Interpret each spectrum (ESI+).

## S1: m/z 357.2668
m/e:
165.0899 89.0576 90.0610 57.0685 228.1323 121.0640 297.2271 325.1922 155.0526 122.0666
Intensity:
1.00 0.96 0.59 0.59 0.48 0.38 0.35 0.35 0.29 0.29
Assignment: No formula scored well. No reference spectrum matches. tR 16.5 min.

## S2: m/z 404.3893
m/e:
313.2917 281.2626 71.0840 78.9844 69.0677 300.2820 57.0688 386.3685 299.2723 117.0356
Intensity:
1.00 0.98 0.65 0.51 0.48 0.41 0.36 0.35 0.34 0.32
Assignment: No formula scored well. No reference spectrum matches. tR 16.7 min.

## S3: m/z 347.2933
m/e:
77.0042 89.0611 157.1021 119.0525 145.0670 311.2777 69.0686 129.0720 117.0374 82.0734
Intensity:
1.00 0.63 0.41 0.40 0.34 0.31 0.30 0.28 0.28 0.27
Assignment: Ion formula probably C21H40NaO2+. Another ion of the same compound would help confirm this. Some main peaks are unassigned, so the spectrum may be mixed. tR 16.7 min.

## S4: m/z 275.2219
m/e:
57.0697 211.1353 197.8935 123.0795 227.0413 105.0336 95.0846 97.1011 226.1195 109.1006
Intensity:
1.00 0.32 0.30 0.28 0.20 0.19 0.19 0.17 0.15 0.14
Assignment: Probably MG 12:0, C15H30O4, as [M+H]+. tR 16.3 min.

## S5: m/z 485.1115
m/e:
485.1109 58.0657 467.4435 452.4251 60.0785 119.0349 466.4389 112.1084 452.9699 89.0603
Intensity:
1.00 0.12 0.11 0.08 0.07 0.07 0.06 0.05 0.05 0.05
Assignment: No formula scored well. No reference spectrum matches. tR 16.8 min.

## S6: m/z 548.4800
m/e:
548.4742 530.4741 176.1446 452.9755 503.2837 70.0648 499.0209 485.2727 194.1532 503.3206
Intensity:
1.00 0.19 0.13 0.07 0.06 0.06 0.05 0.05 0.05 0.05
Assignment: No formula scored well. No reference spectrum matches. tR 16.9 min.

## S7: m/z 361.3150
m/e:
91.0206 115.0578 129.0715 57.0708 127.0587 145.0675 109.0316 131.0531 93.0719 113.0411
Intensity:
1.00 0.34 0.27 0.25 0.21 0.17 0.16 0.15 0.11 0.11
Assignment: No formula scored well. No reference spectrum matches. tR 16.9 min.

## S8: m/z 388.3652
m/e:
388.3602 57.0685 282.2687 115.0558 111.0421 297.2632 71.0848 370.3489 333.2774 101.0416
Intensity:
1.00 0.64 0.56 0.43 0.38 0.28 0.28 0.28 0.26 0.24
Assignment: No formula scored well. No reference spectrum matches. tR 16.7 min.

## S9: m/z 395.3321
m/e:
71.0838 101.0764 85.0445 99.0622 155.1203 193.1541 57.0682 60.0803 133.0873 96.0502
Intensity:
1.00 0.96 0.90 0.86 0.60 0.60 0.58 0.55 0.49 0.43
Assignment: No formula scored well. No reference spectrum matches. tR 16.7 min.

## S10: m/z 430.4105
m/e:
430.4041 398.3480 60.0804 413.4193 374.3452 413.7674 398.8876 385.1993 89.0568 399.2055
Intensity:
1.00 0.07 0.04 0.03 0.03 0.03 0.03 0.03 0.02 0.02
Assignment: Mass differences fit C4H8 to 374.3452. No formula scored well. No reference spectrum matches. tR 16.3 min.

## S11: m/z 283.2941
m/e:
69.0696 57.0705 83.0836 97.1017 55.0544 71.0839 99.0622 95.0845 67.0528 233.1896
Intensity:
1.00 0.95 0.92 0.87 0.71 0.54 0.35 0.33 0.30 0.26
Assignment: No formula scored well. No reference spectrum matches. tR 16.7 min.

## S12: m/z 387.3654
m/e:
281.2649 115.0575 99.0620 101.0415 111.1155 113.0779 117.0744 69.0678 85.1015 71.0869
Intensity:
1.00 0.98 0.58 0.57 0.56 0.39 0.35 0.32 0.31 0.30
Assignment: No formula scored well. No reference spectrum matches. tR 16.4 min.

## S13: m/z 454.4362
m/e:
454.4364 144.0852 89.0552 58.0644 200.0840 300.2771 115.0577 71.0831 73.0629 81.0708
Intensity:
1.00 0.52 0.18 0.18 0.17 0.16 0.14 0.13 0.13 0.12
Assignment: No formula scored well. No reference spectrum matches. tR 16.7 min.

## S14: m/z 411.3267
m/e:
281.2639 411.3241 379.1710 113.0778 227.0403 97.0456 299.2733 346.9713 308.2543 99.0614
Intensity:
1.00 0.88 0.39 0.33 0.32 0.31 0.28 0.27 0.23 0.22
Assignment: No formula scored well. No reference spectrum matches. tR 16.4 min.

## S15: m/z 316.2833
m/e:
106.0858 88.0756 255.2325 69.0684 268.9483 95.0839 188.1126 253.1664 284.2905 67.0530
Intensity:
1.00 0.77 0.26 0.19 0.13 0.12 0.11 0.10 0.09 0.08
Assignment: Ion formula probably C18H38NO3+. Class: Fatty Acyls. Estimated probability 0.62. tR 16.8 min.
Fragment ions: 67.0530 = C5H7+; 69.0684 = C5H9+; 88.0756 = C4H10NO+; 95.0839 = C7H11+; 106.0858 = C4H12NO2+; 255.2325 = C16H31O2+ (C2H7NO lost)
Structure candidates for C18H37NO3 [M+H]+, most likely first: N,N-bis(2-hydroxyethyl)tetradecanamide, CCCCCCCCCCCCCC(=O)N(CCO)CCO 38%; something else 62%

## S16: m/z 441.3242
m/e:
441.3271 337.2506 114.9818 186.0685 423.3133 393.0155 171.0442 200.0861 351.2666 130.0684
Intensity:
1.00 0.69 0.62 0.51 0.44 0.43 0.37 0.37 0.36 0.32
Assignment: Mass differences fit H2O to 423.3133. No formula scored well. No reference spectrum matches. tR 16.7 min.

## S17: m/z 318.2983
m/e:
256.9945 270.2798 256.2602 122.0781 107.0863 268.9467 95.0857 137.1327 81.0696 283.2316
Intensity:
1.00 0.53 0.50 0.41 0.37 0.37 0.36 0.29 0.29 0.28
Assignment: No formula scored well. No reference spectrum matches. tR 16.3 min.

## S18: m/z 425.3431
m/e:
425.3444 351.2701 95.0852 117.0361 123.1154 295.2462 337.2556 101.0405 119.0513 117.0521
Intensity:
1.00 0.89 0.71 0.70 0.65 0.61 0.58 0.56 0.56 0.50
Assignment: No formula scored well. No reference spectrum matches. tR 16.9 min.

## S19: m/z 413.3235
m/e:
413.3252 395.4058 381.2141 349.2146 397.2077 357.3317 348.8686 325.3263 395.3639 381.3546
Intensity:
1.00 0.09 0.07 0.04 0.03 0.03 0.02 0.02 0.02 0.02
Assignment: The ion is C22H46NaO5+. Another ion of the same compound would help confirm this. tR 16.6 min.

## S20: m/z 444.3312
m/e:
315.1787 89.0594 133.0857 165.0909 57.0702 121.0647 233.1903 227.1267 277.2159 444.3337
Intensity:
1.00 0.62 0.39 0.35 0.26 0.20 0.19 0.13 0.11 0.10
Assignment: Likely CC(C)(C)CC(C)(C)c1ccc(OCCOCCOCCOCCOCCO)cc1 (C24H42O6, [M+NH4]+). Class: Benzene and substituted derivatives. Estimated probability 0.75. tR 16.5 min.
Fragment ions: 57.0702 = C4H9+ (*C(C)(C)C); 121.0647 = C8H9O+; 165.0909 = C10H13O2+; 227.1267 = C12H19O4+; 233.1903 = C16H25O+ (*CCOc1ccc(C(C)(C)CC(C)(C)C)cc1); 315.1787 = C16H27O6+ (*c1ccc(OCCOCCOCCOCCOCCO)cc1); 444.3337 = C24H46NO6+ (precursor)
Structure candidates for C24H42O6 [M+NH4]+, most likely first: CC(C)(C)CC(C)(C)c1ccc(OCCOCCOCCOCCOCCO)cc1 75%; something else 25%

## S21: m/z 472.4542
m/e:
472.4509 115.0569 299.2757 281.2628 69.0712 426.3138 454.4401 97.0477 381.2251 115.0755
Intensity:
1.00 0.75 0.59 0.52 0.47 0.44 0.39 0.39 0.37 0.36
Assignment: Mass differences fit H2O to 454.4401. No formula scored well. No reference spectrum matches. tR 16.5 min.

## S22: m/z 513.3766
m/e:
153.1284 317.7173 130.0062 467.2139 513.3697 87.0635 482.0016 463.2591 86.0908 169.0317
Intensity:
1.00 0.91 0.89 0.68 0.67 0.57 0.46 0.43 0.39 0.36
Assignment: No formula scored well. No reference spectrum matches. tR 16.3 min.

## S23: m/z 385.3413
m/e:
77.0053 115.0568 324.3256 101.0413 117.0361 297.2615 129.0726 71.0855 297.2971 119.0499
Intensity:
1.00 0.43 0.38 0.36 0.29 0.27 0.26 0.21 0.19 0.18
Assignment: No formula scored well. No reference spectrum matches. tR 16.7 min.

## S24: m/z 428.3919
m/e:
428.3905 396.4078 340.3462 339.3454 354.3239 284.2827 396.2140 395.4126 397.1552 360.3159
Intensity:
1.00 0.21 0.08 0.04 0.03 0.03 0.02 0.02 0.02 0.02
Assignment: Ion formula probably C27H51NNaO+. Another ion of the same compound would help confirm this. tR 16.8 min.

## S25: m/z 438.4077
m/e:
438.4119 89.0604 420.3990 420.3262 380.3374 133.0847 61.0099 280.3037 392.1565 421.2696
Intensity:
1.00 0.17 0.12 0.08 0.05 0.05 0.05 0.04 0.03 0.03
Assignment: Mass differences fit H2O to 420.3990. No formula scored well. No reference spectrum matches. tR 16.5 min.

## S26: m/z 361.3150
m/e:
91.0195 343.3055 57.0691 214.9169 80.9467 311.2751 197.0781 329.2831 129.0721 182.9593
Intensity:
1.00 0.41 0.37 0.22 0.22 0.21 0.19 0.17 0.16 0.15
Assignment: Mass differences fit H2O to 343.3055. No formula scored well. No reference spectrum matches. tR 16.3 min.

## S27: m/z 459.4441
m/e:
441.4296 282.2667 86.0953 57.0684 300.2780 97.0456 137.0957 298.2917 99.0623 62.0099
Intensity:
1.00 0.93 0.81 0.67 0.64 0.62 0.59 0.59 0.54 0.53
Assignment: Mass differences fit H2O to 441.4296. No formula scored well. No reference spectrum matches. tR 16.8 min.

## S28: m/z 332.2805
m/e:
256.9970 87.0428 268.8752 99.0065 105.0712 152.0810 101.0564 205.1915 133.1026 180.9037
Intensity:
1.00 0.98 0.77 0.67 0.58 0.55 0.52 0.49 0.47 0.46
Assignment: No formula scored well. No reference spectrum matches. tR 16.4 min.

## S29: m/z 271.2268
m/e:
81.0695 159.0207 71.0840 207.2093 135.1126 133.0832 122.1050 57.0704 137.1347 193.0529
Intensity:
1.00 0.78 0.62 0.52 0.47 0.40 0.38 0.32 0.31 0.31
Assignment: Ion formula probably C16H31O3+. tR 16.6 min.

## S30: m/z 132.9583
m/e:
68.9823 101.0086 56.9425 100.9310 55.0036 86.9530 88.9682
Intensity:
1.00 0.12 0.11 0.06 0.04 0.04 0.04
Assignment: Likely inorganic or metal-containing ion. Estimated probability 0.80. tR 16.6 min.

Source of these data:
Mass spectrometer: 6545 Q-TOF LC/MS
This injection: run type: blank
Dataset: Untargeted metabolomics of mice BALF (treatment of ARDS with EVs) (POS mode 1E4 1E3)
